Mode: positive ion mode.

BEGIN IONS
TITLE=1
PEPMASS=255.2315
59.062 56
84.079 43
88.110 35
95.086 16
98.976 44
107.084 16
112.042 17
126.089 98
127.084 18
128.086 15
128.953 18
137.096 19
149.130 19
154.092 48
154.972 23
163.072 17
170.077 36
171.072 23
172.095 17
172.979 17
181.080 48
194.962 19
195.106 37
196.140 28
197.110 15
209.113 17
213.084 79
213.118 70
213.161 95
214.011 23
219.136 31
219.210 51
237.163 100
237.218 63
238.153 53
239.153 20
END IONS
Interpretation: Losses from the precursor: 2 H2O to 219.210. Fragments with one fitting formula: 95.086 C7H11+. Formula: undetermined. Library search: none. Eluted at 0.3 min.

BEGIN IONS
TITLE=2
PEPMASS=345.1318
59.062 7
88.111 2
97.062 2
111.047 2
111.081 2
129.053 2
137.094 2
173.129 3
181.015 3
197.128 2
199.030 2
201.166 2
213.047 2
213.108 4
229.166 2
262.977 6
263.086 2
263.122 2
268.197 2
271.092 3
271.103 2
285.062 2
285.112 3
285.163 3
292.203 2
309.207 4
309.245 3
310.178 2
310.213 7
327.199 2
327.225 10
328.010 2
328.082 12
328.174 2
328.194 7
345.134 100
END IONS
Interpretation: Losses from the precursor: C2H4O2 to 285.112. Fragments with one fitting formula: 111.081 C7H11O+, 88.111 C5H14N+. Formula: undetermined. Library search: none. Eluted at 0.5 min.

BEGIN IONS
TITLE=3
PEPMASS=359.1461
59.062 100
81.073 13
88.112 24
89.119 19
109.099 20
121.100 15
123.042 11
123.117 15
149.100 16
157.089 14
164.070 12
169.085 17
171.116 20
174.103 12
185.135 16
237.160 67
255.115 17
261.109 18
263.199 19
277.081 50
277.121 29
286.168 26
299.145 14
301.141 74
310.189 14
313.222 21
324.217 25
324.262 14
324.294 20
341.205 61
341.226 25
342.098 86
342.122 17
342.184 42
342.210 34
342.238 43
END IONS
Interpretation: Fragments with one fitting formula: 123.117 C9H15+, 88.112 C5H14N+. Formula: undetermined. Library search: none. Eluted at 0.5 min.

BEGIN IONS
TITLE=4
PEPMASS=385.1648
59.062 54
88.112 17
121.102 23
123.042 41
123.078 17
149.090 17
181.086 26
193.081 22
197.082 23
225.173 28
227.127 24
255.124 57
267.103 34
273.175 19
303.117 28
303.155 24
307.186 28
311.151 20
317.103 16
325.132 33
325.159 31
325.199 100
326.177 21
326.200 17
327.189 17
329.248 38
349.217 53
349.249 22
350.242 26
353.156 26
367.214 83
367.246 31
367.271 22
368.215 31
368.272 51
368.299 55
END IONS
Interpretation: Losses from the precursor: C5H8 to 317.103. Fragments with one fitting formula: 88.112 C5H14N+. Formula: undetermined. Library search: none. Eluted at 0.5 min.

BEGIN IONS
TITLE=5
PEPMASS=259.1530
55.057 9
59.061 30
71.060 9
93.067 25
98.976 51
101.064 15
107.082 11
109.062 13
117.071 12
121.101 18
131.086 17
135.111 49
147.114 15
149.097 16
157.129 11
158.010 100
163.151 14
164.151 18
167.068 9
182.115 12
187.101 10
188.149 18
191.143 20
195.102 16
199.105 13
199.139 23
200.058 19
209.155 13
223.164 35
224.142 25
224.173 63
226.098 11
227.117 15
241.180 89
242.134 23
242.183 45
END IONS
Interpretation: Fragments with one fitting formula: 131.086 C10H11+, 121.101 C9H13+, 71.060 C3H7N2+, 59.061 C2H7N2+. Formula: undetermined. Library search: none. Eluted at 0.5 min.

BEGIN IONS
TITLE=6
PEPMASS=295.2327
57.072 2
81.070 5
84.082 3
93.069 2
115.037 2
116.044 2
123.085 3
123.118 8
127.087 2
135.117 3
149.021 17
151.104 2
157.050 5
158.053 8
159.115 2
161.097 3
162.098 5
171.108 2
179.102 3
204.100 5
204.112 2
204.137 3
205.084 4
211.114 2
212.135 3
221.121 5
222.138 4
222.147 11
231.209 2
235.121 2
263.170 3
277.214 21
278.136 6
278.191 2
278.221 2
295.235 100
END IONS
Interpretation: Fragments with one fitting formula: 81.070 C6H9+. Formula: undetermined. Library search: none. Eluted at 0.5 min.

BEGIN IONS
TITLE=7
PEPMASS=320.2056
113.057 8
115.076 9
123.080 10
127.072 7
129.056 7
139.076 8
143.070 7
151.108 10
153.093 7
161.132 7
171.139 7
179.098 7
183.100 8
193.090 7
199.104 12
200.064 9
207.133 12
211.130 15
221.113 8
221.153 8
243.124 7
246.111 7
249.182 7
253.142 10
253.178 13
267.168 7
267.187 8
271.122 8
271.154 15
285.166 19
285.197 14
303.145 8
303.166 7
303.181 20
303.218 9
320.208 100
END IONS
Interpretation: Ion formula probably C15H30NO6+. This spectrum alone may not be enough to confirm it. Eluted at 0.5 min.

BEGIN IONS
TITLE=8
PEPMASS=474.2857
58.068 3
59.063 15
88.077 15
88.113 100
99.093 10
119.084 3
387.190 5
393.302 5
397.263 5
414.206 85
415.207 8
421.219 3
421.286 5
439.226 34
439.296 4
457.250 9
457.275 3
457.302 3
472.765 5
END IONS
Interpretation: Fragments with one fitting formula: 99.093 C5H11N2+, 88.113 C5H14N+. Formula: undetermined. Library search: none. Eluted at 0.5 min.

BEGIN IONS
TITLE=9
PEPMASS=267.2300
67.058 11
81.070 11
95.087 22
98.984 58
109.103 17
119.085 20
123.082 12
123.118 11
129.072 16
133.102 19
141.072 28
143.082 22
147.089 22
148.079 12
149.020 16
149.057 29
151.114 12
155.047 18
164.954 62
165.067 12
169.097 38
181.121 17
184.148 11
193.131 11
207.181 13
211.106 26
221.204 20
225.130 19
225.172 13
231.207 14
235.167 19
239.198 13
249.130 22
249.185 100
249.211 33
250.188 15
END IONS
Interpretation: Losses from the precursor: C2H4 to 239.198. Formula: undetermined. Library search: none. Eluted at 0.8 min.

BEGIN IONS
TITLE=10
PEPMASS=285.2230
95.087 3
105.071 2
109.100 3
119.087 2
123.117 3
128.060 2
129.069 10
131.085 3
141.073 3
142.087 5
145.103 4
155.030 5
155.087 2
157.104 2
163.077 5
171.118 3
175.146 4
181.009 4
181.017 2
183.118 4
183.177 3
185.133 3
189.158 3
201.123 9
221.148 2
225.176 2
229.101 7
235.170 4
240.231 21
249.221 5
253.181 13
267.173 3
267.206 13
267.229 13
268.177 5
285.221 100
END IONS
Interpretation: Fragments with one fitting formula: 171.118 C13H15+, 123.117 C9H15+, 105.071 C8H9+. Formula: undetermined. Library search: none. Eluted at 0.8 min.

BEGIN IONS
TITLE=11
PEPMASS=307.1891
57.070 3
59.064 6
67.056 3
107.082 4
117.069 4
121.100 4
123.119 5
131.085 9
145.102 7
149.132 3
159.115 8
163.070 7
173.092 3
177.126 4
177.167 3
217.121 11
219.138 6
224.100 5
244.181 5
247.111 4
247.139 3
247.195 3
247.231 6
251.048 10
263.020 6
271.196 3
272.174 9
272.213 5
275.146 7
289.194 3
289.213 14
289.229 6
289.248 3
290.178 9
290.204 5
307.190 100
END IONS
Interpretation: Fragments with one fitting formula: 149.132 C11H17+, 145.102 C11H13+, 131.085 C10H11+, 57.070 C4H9+. Formula: undetermined. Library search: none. Eluted at 0.8 min.

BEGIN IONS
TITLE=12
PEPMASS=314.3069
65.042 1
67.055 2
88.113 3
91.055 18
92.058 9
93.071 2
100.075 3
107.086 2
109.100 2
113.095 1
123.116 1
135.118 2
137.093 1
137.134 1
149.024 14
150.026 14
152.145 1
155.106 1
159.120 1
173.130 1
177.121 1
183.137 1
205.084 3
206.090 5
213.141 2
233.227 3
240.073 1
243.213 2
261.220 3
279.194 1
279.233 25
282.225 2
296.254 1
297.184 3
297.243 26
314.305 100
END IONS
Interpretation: Ion formula probably C19H40NO2+. This scan alone may not settle the call. Eluted at 0.9 min.

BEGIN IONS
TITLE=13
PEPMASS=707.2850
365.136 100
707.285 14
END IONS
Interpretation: [2M+Na]+ of C20H22O5; best candidate, uncertain: Di(propylene glycol) dibenzoate, CC(COCC(C)OC(=O)c1ccccc1)OC(=O)c1ccccc1. Another ion of the same compound would help confirm this. Confidence 0.56. Eluted at 0.9 min.

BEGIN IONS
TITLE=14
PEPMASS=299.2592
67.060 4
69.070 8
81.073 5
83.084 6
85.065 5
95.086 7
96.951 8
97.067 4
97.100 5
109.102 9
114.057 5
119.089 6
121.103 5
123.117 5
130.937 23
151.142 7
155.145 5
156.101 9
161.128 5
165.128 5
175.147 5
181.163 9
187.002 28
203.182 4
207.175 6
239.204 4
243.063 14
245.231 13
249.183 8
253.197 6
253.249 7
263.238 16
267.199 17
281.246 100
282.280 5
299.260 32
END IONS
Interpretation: Ion C18H35O3+, likely [M+H]+ of C18H34O3; structure open. This scan alone may not settle the call. Confidence 0.87. Eluted at 1.0 min.
Ranked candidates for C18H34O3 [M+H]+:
FA 18:1+1O, CCCCCCCCC1OC1CCCCCCCC(=O)O 25%
4-Oxooctadecanoic acid, CCCCCCCCCCCCCCC(=O)CCC(=O)O 5%
12-Oxooctadecanoic acid, CCCCCCC(=O)CCCCCCCCCCC(=O)O 3%
10-Oxooctadecanoic acid, CCCCCCCCC(=O)CCCCCCCCC(=O)O 3%
not listed 64%
Peak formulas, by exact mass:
69.070 = C5H9+
83.084 = C6H11+
85.065 = C5H9O+
95.086 = C7H11+
109.102 = C8H13+
123.117 = C9H15+
263.238 = C18H31O+
281.246 = C18H33O2+
299.260 = C18H35O3+ precursor

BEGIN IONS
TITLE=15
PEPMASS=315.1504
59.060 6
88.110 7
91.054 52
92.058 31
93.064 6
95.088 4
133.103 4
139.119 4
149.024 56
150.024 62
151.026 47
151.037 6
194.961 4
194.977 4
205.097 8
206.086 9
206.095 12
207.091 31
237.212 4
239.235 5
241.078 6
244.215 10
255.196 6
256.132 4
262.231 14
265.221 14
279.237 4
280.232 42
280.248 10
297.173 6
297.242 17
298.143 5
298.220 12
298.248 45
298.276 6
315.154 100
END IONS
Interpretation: Ion formula probably C19H21O4+. The selected precursor is its M+2 isotope peak. Eluted at 1.0 min.

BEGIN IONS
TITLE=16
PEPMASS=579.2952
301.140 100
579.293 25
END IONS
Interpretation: Ion formula probably C32H44NaO8+. This scan alone may not settle the call. Confidence 0.87. Eluted at 1.2 min.
Peak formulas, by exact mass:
301.140 = C16H22NaO4+
579.293 = C32H44NaO8+ precursor

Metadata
Organism or sample type: Mus musculus
Study design: Macrophages from wild type and RAGE knockout mice were left untreated or exposed to BSA control, palmitate plus oleate, or conditioned media from adipocytes treated with BSA or palmitate plus oleate. The study examines how fatty acids and genotype affect macrophage lipid levels, with 4 replicates per group.
Material: macrophages
Method: QTOF positive mode
Treatment: BSA (control)
Genotype: wild type
Dataset: Metabolomics Workbench ST000684 - GNPS - Effect of fatty acids on macrophage (wild type versus knockout) lipid levels
Repository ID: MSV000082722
